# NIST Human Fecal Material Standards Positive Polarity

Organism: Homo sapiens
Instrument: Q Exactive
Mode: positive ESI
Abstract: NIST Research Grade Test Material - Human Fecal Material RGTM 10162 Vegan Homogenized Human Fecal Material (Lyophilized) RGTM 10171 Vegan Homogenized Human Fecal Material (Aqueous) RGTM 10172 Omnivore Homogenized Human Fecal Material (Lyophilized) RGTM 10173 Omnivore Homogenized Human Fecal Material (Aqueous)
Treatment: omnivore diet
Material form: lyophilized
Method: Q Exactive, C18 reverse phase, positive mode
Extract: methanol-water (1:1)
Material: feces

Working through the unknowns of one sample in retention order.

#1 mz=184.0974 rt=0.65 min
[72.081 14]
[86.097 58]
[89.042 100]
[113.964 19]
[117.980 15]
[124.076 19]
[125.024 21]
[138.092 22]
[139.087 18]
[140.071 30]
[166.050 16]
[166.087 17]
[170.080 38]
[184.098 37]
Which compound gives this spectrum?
Composition C9H14NO3+; not identified further. A better scan would help confirm this.

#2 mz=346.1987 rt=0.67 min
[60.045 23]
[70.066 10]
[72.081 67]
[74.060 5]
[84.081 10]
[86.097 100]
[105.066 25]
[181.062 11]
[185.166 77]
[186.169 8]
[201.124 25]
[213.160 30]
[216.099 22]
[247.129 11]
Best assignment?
Ion C15H28N3O6+, likely [M+H]+ of C15H27N3O6; structure open. Class: Polypeptides. (p = 0.99).
Fragment ions: 247.129 C10H19N2O5+ loss of C5H9NO; 216.099 C8H14N3O4+ loss of C7H14O2; 213.160 C11H21N2O2+ loss of C4H7NO4; 201.124 C9H17N2O3+ loss of C6H11NO3; 185.166 C10H21N2O+ loss of C5H7NO5; 181.062 C8H9N2O3+ loss of C7H19NO3; 105.066 C3H9N2O2+; 86.097 C5H12N+; 84.081 C5H10N+; 74.060 C3H8NO+; 72.081 C4H10N+; 70.066 C4H8N+; 60.045 C2H6NO+
Possible structures for C15H27N3O6 [M+H]+ (probability): Val-Leu-Asp, CC(C)CC(NC(=O)C(N)C(C)C)C(=O)NC(CC(=O)O)C(=O)O 11%; Val-Ile-Asp, CCC(C)C(NC(=O)C(N)C(C)C)C(=O)NC(CC(=O)O)C(=O)O 5%; Leu-Val-Asp, CC(C)CC(N)C(=O)NC(C(=O)NC(CC(=O)O)C(=O)O)C(C)C 3%; not listed 81%

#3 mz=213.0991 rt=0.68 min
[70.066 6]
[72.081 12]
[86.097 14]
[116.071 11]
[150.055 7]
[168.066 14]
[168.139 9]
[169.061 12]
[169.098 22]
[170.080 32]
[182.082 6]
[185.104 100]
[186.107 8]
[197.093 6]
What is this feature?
[M+H]+ of C8H12N4O3; best candidate, uncertain: CN(C=O)c1c(N)n(C)c(=O)n(C)c1=O. (p = 0.52).
Fragment ions: 185.104 C7H13N4O2+ loss of CO; 170.080 C6H10N4O2+•; 169.061 C7H9N2O3+ loss of CH4N2; 116.071 C5H10NO2+ loss of C3H3N3O; 86.097 C5H12N+ loss of C3HN3O3; 72.081 C4H10N+ loss of C4H3N3O3; 70.066 C4H8N+ loss of C4H5N3O3
Possible structures for C8H12N4O3 [M+H]+ (probability): CN(C=O)c1c(N)n(C)c(=O)n(C)c1=O 52%; not listed 48%

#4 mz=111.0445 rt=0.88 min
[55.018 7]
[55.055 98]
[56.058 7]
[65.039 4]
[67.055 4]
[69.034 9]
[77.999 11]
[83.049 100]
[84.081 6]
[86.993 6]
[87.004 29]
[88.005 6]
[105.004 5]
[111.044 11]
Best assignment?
Ion C6H7O2+, likely [M+H]+ of C6H6O2; structure open. (p = 0.77).
Fragment ions: 111.044 C6H7O2+ (precursor); 83.049 C5H7O+ loss of CO; 69.034 C4H5O+ loss of C2H2O; 67.055 C5H7+ loss of CO2; 65.039 C5H5+ loss of CH2O2; 55.055 C4H7+ loss of C2O2; 55.018 C3H3O+ loss of C3H4O

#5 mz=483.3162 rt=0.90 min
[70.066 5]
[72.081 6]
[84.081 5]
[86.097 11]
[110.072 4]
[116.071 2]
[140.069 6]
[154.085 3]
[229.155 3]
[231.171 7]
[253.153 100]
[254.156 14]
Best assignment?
Ion formula probably C22H44N4NaO6+. Class: Carboxylic acids and derivatives. (p = 0.88).
Fragment ions: 253.153 C11H22N2NaO3+; 231.171 C11H23N2O3+; 140.069 C5H11NNaO2+; 86.097 C5H12N+; 84.081 C5H10N+; 72.081 C4H10N+; 70.066 C4H8N+

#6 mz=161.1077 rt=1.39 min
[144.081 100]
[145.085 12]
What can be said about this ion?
[M+H]+ of C10H12N2; best candidate, uncertain: Tryptamine, NCCc1c[nH]c2ccccc12. Class: Indoles and derivatives. (p = 0.69).
Fragment ions: 144.081 C10H10N+ loss of NH3
Possible structures for C10H12N2 [M+H]+ (probability): Tryptamine, NCCc1c[nH]c2ccccc12 69%; not listed 31%

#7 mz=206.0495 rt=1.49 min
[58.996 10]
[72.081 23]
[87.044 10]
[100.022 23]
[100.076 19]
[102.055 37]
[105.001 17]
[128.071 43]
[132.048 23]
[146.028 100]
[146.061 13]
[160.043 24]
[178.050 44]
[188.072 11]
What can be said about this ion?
Ion formula probably C7H12NO4S+. A better scan would help confirm this. (p = 0.62).
Fragment ions: 160.043 C6H10NO2S+ loss of CH2O2; 146.028 C5H8NO2S+ loss of C2H4O2; 132.048 C5H10NOS+ loss of C2H2O3; 128.071 C6H10NO2+ loss of CH2O2S; 105.001 C3H5O2S+ loss of C4H7NO2; 102.055 C4H8NO2+ loss of C3H4O2S; 100.076 C5H10NO+ loss of C2H2O3S; 100.022 C4H6NS+ loss of C3H6O4; 87.044 C4H7O2+ loss of C3H5NO2S; 72.081 C4H10N+ loss of C3H2O4S; 58.996 C2H3S+ loss of C5H9NO4

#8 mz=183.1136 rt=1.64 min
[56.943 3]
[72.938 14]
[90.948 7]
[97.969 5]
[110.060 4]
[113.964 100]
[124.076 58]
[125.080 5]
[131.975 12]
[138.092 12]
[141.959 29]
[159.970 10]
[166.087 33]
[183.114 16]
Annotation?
Ion formula probably C9H15N2O2+. Possibly formed in the source. Much of the strong signal is not assigned to this ion.

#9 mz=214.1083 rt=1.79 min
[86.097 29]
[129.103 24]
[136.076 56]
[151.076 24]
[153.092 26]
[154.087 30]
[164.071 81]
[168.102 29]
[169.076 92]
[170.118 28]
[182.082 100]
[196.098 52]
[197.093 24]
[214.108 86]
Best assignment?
Ion C10H16NO4+, likely [M+H]+ of C10H15NO4; structure open. (p = 0.89).
Fragment ions: 214.108 C10H16NO4+ (precursor); 196.098 C10H14NO3+ loss of H2O; 182.082 C9H12NO3+ loss of CH4O; 170.118 C9H16NO2+ loss of CO2; 168.102 C9H14NO2+ loss of CH2O2; 164.071 C9H10NO2+ loss of CH6O2; 154.087 C8H12NO2+ loss of C2H4O2; 153.092 C9H13O2+ loss of CH3NO2; 151.076 C9H11O2+ loss of CH5NO2; 136.076 C8H10NO+ loss of C2H6O3; 86.097 C5H12N+ loss of C5H4O4

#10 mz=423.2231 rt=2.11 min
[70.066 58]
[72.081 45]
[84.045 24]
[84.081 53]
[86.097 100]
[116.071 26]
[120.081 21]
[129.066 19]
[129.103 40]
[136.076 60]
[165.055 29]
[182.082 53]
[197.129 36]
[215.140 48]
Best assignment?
[M+H]+ of C20H30N4O6; a weak lead is Gln-Leu-Tyr, CC(C)CC(NC(=O)C(N)CCC(N)=O)C(=O)NC(Cc1ccc(O)cc1)C(=O)O or something close to it. Class: Polypeptides. (p = 0.52).
Fragment ions: 215.140 C10H19N2O3+; 197.129 C10H17N2O2+; 182.082 C9H12NO3+; 165.055 C9H9O3+; 136.076 C8H10NO+; 129.103 C6H13N2O+; 129.066 C5H9N2O2+; 120.081 C8H10N+; 116.071 C5H10NO2+; 86.097 C5H12N+; 84.081 C5H10N+; 84.045 C4H6NO+; 72.081 C4H10N+; 70.066 C4H8N+

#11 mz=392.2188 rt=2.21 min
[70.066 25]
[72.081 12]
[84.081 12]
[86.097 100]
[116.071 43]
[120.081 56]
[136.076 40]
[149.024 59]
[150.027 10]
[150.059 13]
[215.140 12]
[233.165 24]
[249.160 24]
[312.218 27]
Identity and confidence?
[M+H]+ of C20H29N3O5; a weak lead is Leu-Tyr-Pro, CC(C)CC(N)C(=O)NC(Cc1ccc(O)cc1)C(=O)N1CCCC1C(=O)O or something close to it. Class: Carboxylic acids and derivatives. (p = 0.52).
Fragment ions: 249.160 C14H21N2O2+ loss of C6H9NO3; 233.165 C14H21N2O+ loss of C6H9NO4; 215.140 C10H19N2O3+ loss of C10H11NO2; 149.024 C8H5O3+; 136.076 C8H10NO+; 120.081 C8H10N+; 116.071 C5H10NO2+; 86.097 C5H12N+; 84.081 C5H10N+; 72.081 C4H10N+; 70.066 C4H8N+

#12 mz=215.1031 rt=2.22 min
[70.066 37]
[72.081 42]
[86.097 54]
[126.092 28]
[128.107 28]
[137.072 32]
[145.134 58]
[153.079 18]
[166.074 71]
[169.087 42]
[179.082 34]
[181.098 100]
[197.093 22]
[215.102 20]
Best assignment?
Ion C9H15N2O4+, likely [M+H]+ of C9H14N2O4; structure open. (p = 0.92).
Fragment ions: 215.102 C9H15N2O4+ (precursor); 197.093 C9H13N2O3+ loss of H2O; 179.082 C9H11N2O2+ loss of 2 H2O; 166.074 C8H10N2O2+•; 153.079 C8H11NO2+•; 137.072 C7H9N2O+ loss of C2H6O3; 128.107 C7H14NO+ loss of C2HNO3; 126.092 C7H12NO+ loss of C2H3NO3; 86.097 C5H12N+ loss of C4H3NO4; 72.081 C4H10N+ loss of C5H5NO4; 70.066 C4H8N+ loss of C5H7NO4

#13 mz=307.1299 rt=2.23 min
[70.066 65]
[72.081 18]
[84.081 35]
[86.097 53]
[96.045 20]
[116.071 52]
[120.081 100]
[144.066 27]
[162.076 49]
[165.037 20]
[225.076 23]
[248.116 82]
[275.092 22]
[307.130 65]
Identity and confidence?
Ion formula probably C15H19N2O5+. This ion alone may not settle the call. (p = 0.68).
Fragment ions: 307.130 C15H19N2O5+ (precursor); 248.116 C13H16N2O3+•; 225.076 C11H13O5+ loss of C4H6N2; 162.076 C6H12NO4+ loss of C9H7NO; 144.066 C6H10NO3+ loss of C9H9NO2; 120.081 C8H10N+ loss of C7H9NO5; 116.071 C5H10NO2+ loss of C10H9NO3; 96.045 C5H6NO+; 86.097 C5H12N+; 84.081 C5H10N+; 72.081 C4H10N+; 70.066 C4H8N+

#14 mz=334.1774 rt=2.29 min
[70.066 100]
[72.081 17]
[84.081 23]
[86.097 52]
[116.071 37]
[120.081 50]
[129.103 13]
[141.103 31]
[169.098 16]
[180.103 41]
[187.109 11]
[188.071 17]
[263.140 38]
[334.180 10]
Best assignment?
[M+H]+ of C17H23N3O4; a weak lead is Ala-Phe-Pro, CC(N)C(=O)NC(Cc1ccccc1)C(=O)N1CCCC1C(=O)O or something close to it. (p = 0.51).
Fragment ions: 334.180 C17H24N3O4+ (precursor); 263.140 C14H19N2O3+ loss of C3H5NO; 188.071 C11H10NO2+ loss of C6H14N2O2; 187.109 C8H15N2O3+ loss of C9H9NO; 180.103 C10H14NO2+ loss of C7H10N2O2; 169.098 C8H13N2O2+ loss of C9H11NO2; 141.103 C7H13N2O+ loss of C10H11NO3; 129.103 C6H13N2O+; 120.081 C8H10N+; 116.071 C5H10NO2+; 86.097 C5H12N+; 84.081 C5H10N+; 72.081 C4H10N+; 70.066 C4H8N+
Possible structures for C17H23N3O4 [M+H]+ (probability): Ala-Phe-Pro, CC(N)C(=O)NC(Cc1ccccc1)C(=O)N1CCCC1C(=O)O 20%; Ala-Pro-Phe, CC(N)C(=O)N1CCCC1C(=O)NC(Cc1ccccc1)C(=O)O 5%; not listed 75%

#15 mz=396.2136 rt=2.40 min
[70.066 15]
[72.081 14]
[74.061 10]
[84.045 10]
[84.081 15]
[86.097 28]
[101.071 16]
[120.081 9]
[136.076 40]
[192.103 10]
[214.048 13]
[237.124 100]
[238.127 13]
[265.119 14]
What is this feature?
[M+H]+ of C19H29N3O6; a weak lead is Thr-Tyr-Ile, CCC(C)C(NC(=O)C(Cc1ccc(O)cc1)NC(=O)C(N)C(C)O)C(=O)O or something close to it. (p = 0.52).
Fragment ions: 265.119 C13H17N2O4+ loss of C6H13NO2; 237.124 C12H17N2O3+ loss of C7H13NO3; 214.048 C9H10O6+•; 192.103 C11H14NO2+; 136.076 C8H10NO+; 120.081 C8H10N+; 101.071 C4H9N2O+; 86.097 C5H12N+; 84.081 C5H10N+; 84.045 C4H6NO+; 74.061 C3H8NO+; 72.081 C4H10N+; 70.066 C4H8N+
